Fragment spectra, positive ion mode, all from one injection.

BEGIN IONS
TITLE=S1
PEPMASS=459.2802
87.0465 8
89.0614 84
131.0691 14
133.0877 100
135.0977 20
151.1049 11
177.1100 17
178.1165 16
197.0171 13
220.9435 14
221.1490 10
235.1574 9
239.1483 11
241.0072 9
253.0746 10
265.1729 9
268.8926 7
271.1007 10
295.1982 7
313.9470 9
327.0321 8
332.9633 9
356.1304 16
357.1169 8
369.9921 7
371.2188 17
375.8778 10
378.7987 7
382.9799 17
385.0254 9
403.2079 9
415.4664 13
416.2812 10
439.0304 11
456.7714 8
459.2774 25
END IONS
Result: Likely decaethylene glycol, OCCOCCOCCOCCOCCOCCOCCOCCOCCOCCO (C20H42O11, [M+H]+). Retention time: 4.0 min.

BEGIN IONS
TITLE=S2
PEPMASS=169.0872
81.0710 37 C6H9+ (C3H4O3 lost)
84.9609 9
89.0077 9
104.8906 9
105.9652 10
107.0555 9
108.0379 12
108.9126 5
109.0659 100 C7H9O+ (C2H4O2 lost)
110.9768 7
111.0813 8 C7H11O+ (C2H2O2 lost)
112.0342 3
116.9720 9
123.0817 20 C8H11O+ (CH2O2 lost)
123.1180 6
124.9330 8
125.0993 22
126.9400 9
139.0071 12
140.9856 5
146.0007 6
146.0534 15
148.0023 10
148.0762 6
148.9899 7
149.9561 5
150.9767 8
153.0910 9
158.0412 13
158.0632 13
169.0838 32
END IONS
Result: Likely formula C9H12O3 ([M+H]+, ion C9H13O3+). This scan alone may not settle the call. Retention time: 3.9 min.
Possible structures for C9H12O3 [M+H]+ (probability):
- (3-methyl-2-oxocyclohex-3-en-1-yl) acetate, CC(=O)OC1CCC=C(C)C1=O (0.09)
- (5,5-dimethyl-4-oxocyclopent-2-en-1-yl) acetate, CC(=O)OC1C=CC(=O)C1(C)C (0.04)
- (4-methyl-2-oxocyclohex-3-en-1-yl) acetate, CC(=O)OC1CCC(C)=CC1=O (0.03)
- none of these (0.84)

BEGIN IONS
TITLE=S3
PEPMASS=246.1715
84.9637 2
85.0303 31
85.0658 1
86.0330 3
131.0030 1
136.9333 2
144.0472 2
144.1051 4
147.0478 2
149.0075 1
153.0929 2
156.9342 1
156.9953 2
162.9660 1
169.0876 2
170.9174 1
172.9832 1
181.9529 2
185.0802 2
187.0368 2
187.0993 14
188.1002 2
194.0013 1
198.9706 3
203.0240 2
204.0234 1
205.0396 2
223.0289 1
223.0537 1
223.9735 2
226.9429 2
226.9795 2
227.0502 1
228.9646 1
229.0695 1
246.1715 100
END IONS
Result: Ion formula probably C12H24NO4+. Retention time: 3.5 min.

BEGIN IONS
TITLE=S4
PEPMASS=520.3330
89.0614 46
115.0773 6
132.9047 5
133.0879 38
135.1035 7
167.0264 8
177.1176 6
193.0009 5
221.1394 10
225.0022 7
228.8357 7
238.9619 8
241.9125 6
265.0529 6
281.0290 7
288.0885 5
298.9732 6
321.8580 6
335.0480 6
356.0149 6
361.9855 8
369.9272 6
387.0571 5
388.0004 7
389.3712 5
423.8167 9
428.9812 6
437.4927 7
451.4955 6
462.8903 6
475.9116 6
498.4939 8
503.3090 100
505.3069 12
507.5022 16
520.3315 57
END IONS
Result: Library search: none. Formula: undetermined. Precursor loses NH3 to 503.3090. Retention time: 4.2 min.

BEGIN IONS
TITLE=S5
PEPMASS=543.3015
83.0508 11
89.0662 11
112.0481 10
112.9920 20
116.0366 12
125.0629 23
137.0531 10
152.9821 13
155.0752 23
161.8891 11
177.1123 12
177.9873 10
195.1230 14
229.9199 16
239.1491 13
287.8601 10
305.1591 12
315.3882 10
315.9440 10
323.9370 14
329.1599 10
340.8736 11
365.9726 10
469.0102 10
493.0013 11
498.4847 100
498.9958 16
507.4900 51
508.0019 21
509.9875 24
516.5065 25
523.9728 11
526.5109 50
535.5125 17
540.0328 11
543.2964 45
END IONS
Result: Ion formula probably C24H47O13+. This scan alone may not settle the call. Much of the strong signal is not assigned to this ion. Retention time: 4.1 min.

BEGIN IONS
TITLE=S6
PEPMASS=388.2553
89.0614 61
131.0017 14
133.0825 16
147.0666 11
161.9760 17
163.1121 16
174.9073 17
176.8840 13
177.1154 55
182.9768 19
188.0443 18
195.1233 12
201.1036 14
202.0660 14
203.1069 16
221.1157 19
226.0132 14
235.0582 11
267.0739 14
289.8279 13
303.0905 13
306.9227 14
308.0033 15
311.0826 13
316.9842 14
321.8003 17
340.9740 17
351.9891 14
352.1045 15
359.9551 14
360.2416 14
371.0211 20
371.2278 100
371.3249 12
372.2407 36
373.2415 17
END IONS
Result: Composition C16H38NO9+; not identified further. This scan alone may not settle the call. Much of the strong signal is not assigned to this ion. Retention time: 3.8 min.

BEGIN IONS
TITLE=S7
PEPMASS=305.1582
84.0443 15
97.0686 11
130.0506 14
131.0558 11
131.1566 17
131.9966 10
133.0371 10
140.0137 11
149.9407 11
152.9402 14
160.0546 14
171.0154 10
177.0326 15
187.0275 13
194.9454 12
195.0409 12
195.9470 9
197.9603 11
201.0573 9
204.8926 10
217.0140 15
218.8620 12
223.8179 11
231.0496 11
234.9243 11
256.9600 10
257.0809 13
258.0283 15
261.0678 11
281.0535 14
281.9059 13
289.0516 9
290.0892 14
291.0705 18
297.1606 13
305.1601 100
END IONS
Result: Ion formula probably C12H26NaO7+. This ion alone may not settle the call. Much of the strong signal is not assigned to this ion. Retention time: 3.5 min.

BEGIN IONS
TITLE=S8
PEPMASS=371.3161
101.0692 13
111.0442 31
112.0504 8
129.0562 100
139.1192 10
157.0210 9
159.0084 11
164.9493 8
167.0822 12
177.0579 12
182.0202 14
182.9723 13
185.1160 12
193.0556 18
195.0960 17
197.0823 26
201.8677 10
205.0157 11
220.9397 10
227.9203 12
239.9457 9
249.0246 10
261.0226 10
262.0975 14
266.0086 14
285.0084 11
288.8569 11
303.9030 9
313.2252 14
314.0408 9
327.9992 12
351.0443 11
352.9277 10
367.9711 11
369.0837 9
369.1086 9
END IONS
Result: Ion formula probably C22H43O4+. Much of the strong signal is not assigned to this ion. Retention time: 3.4 min.

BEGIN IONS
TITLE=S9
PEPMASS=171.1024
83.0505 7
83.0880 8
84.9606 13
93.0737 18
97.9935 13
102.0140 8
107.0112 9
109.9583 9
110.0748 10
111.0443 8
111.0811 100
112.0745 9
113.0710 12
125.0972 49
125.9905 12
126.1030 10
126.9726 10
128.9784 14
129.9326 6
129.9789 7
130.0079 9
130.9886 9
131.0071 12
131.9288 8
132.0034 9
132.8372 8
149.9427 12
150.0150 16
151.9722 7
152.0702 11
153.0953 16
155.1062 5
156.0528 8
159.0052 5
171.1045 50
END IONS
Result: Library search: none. Tentative formulas, best first: C9H15O3+ (score 0.22, explains 22%). Precursor loses CH2O2 to 125.0972, C2H4O2 to 111.0811. Retention time: 3.9 min.

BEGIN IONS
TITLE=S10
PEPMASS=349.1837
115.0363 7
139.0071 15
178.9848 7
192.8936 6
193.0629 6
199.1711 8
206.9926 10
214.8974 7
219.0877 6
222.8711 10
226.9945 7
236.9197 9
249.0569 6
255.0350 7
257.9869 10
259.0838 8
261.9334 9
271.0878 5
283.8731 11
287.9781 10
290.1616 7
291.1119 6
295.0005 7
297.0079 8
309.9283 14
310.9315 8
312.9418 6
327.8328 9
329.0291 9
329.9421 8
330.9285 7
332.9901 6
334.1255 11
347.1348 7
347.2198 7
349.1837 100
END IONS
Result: Ion formula probably C14H30NaO8+. This ion alone may not settle the call. Retention time: 3.6 min.

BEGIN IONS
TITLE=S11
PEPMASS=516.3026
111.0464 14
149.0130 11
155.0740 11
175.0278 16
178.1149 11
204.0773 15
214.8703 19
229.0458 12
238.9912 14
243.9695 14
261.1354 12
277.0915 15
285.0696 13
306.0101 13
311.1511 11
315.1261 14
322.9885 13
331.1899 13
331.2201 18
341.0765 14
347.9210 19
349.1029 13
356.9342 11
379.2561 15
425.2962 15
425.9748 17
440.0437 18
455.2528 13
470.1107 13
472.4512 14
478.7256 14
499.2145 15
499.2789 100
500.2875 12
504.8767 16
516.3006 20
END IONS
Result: Ion formula probably C22H46NO12+. This scan alone may not settle the call. Retention time: 4.0 min.

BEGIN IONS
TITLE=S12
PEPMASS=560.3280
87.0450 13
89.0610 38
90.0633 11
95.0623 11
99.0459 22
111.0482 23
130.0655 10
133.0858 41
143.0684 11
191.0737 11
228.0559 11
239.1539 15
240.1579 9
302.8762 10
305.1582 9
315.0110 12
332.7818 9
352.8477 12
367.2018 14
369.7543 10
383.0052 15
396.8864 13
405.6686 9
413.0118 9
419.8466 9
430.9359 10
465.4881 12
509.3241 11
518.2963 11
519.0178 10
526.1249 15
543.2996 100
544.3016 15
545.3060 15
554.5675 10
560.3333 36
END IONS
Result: Composition C24H50NO13+; not identified further. This scan alone may not settle the call. Retention time: 4.1 min.

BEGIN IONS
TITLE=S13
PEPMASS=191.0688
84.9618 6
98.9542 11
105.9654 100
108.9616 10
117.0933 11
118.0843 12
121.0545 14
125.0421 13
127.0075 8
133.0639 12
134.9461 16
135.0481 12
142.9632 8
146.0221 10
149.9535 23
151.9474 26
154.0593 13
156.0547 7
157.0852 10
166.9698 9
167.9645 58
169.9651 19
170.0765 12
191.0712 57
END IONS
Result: Reads as inorganic or metal-containing ion. This scan alone may not settle the call. Retention time: 3.6 min.

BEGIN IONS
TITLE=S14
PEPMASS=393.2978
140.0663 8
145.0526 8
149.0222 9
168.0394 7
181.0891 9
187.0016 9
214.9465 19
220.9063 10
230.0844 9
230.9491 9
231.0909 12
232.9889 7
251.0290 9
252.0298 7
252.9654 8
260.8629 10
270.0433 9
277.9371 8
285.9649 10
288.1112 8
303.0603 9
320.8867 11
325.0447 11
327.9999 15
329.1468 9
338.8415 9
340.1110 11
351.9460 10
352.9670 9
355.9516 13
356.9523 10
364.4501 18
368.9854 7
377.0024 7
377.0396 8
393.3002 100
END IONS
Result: Ion formula probably C22H42NaO4+. This ion alone may not settle the call. Much of the strong signal is not assigned to this ion. Retention time: 3.4 min.

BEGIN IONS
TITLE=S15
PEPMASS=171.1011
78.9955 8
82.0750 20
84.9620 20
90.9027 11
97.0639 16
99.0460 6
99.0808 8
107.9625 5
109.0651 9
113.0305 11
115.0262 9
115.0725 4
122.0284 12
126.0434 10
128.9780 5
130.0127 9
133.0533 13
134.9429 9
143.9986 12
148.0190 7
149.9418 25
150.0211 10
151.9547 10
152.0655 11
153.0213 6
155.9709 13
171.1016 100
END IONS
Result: Ion formula probably C9H15O3+. This scan alone may not settle the call. Much of the strong signal is not assigned to this ion. Retention time: 3.4 min.

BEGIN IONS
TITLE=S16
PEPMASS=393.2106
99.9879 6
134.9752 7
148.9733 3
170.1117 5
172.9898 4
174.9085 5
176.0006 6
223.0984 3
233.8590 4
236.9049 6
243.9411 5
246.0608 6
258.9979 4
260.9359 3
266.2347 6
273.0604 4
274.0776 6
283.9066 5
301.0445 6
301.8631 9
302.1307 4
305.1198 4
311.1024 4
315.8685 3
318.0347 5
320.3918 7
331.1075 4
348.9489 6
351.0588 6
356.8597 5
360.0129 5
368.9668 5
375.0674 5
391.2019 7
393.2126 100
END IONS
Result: Ion formula probably C16H34NaO9+. This ion alone may not settle the call. Retention time: 3.8 min.

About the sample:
Organism or sample type: Mus musculus
Instrument: maXis 4G
Preparation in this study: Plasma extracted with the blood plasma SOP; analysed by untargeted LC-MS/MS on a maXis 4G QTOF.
Group: specific-pathogen-free mouse
Title: Nobel twin study blood plasma
Tags: blood, serum, twins, NAFLD, Cirrhosis
Repository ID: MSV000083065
